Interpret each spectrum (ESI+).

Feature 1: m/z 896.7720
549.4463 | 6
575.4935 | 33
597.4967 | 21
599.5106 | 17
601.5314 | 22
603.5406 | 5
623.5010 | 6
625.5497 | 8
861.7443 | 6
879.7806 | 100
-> Composition C57H102NO6+; not identified further. Some main peaks are unassigned, so the spectrum may be mixed. Eluted at 1616 s.

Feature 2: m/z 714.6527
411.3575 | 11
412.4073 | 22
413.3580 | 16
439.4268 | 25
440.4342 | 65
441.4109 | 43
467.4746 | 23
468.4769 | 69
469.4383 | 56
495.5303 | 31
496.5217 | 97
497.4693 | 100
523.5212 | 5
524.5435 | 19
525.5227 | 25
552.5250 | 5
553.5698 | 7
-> Tentative composition C43H86NO6+. The selected precursor is its M+2 isotope peak. Eluted at 1553 s.

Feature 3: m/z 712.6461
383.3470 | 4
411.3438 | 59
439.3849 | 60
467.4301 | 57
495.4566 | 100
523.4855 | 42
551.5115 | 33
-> Composition C43H86NO6+; not identified further. A better scan would help confirm this. Eluted at 1558 s.

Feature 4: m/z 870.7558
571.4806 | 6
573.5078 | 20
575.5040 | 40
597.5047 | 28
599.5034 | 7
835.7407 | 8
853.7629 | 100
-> Tentative composition C55H100NO6+. Some main peaks are unassigned, so the spectrum may be mixed. Eluted at 1612 s.

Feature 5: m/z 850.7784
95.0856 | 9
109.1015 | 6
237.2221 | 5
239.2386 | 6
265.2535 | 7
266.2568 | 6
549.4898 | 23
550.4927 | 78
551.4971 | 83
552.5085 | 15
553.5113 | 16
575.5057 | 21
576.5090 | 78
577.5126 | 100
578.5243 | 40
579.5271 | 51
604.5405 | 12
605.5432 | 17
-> Tentative composition C53H102NO6+. The selected precursor is its M+2 isotope peak. Eluted at 1655 s.

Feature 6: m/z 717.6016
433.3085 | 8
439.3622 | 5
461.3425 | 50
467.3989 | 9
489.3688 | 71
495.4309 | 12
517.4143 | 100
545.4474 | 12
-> Composition C43H82NaO6+; not identified further. A better scan would help confirm this. Eluted at 1550 s.

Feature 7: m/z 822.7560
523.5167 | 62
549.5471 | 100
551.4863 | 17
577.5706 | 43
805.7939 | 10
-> Composition C51H100NO6+; not identified further. A better scan would help confirm this. Eluted at 1652 s.

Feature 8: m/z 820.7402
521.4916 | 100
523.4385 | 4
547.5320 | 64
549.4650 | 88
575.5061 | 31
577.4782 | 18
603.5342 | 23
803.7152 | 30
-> Composition C51H98NO6+; not identified further. Eluted at 1623 s.

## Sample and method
Acquired on: LTQ Velos ETD
Method: lipidomics LC-MS/MS positive mode
Run type: pooled QC
Data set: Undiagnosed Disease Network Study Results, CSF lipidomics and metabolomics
